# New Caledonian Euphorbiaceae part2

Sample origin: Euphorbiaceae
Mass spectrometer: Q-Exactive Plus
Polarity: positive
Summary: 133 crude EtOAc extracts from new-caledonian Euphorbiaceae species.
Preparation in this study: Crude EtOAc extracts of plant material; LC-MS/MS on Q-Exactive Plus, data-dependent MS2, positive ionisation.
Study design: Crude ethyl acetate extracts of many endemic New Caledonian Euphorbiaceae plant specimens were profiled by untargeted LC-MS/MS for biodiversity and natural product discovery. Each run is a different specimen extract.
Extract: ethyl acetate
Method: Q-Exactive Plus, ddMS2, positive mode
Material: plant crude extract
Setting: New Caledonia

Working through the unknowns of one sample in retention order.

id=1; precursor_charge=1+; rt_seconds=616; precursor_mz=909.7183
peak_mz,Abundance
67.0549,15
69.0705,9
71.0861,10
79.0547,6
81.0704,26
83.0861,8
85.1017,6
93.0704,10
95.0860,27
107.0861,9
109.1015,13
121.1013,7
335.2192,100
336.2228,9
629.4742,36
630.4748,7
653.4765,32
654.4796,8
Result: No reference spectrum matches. No formula scored well. Fragments with one fitting formula: 109.1015 C8H13+, 107.0861 C8H11+, 95.0860 C7H11+, 93.0704 C7H9+, 85.1017 C6H13+, 83.0861 C6H11+, 81.0704 C6H9+, 79.0547 C6H7+, 71.0861 C5H11+, 69.0705 C5H9+, 67.0549 C5H7+.

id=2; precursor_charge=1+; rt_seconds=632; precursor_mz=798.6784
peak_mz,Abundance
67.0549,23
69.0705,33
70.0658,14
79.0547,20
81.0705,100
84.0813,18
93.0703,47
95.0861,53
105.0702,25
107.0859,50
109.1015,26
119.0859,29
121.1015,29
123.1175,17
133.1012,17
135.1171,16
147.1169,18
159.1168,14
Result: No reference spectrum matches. No formula scored well. Fragments with one fitting formula: 159.1168 C12H15+, 147.1169 C11H15+, 135.1171 C10H15+, 133.1012 C10H13+, 123.1175 C9H15+, 119.0859 C9H11+, 109.1015 C8H13+, 107.0859 C8H11+, 105.0702 C8H9+, 95.0861 C7H11+, 93.0703 C7H9+, 84.0813 C5H10N+, 81.0705 C6H9+, 79.0547 C6H7+, 70.0658 C4H8N+, 69.0705 C5H9+, 67.0549 C5H7+. Possible markers: 84.0813 (lysine or pipecolate immonium).

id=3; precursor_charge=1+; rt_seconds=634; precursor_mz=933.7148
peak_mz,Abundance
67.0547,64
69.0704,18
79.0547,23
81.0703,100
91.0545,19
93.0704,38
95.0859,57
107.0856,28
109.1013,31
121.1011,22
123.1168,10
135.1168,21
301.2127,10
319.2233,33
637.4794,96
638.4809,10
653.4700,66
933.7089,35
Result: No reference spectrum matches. No formula scored well. Fragments with one fitting formula: 135.1168 C10H15+, 123.1168 C9H15+, 109.1013 C8H13+, 107.0856 C8H11+, 95.0859 C7H11+, 93.0704 C7H9+, 91.0545 C7H7+, 81.0703 C6H9+, 79.0547 C6H7+, 69.0704 C5H9+, 67.0547 C5H7+. Possible markers: 91.0545 (benzyl or tropylium).

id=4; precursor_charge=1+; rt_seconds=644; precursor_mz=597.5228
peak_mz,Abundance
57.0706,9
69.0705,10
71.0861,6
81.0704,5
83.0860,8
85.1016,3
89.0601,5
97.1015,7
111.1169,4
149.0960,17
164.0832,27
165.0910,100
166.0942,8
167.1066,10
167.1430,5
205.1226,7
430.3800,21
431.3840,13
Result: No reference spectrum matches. No formula scored well. Fragments with one fitting formula: 149.0960 C10H13O+, 97.1015 C7H13+, 89.0601 C4H9O2+, 83.0860 C6H11+, 81.0704 C6H9+, 71.0861 C5H11+, 69.0705 C5H9+.

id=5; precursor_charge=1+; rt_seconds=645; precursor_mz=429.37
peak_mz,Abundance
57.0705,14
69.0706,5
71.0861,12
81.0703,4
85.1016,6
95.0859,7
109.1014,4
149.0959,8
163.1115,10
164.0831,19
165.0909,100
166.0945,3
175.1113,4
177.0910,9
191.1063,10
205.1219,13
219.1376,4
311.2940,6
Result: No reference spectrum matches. No formula scored well. Fragments with one fitting formula: 149.0959 C10H13O+, 95.0859 C7H11+, 85.1016 C6H13+, 71.0861 C5H11+, 57.0705 C4H9+.

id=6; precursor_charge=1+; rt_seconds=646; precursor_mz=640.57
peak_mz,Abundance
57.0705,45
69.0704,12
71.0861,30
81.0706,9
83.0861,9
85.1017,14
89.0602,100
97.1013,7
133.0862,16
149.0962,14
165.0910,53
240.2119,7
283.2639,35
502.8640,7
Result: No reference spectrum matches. No formula scored well. Fragments with one fitting formula: 149.0962 C10H13O+, 133.0862 C6H13O3+, 97.1013 C7H13+, 89.0602 C4H9O2+, 85.1017 C6H13+, 83.0861 C6H11+, 81.0706 C6H9+, 71.0861 C5H11+, 69.0704 C5H9+, 57.0705 C4H9+. Possible markers: 133.0862 (polyethylene glycol unit), 89.0602 (polyethylene glycol unit).

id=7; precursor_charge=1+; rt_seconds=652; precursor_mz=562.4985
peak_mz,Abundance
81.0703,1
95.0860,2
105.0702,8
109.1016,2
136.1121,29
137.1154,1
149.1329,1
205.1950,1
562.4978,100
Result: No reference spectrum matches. No formula scored well. Fragments with one fitting formula: 136.1121 C9H14N+, 109.1016 C8H13+, 105.0702 C8H9+, 95.0860 C7H11+.

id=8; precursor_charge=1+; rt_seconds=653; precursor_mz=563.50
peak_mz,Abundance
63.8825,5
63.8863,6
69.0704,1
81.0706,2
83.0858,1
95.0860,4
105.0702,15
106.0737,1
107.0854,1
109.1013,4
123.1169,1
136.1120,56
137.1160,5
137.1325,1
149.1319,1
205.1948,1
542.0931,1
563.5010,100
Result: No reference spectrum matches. No formula scored well. Fragments with one fitting formula: 136.1120 C9H14N+, 109.1013 C8H13+, 105.0702 C8H9+, 95.0860 C7H11+.

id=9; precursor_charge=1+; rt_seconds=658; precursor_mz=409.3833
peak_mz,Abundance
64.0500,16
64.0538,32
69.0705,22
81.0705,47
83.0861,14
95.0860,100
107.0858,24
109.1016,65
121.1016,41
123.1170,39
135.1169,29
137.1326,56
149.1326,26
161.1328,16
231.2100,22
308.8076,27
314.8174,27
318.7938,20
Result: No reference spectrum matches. No formula scored well. Fragments with one fitting formula: 161.1328 C12H17+, 149.1326 C11H17+, 137.1326 C10H17+, 135.1169 C10H15+, 123.1170 C9H15+, 109.1016 C8H13+, 107.0858 C8H11+, 95.0860 C7H11+, 83.0861 C6H11+, 81.0705 C6H9+, 69.0705 C5H9+.
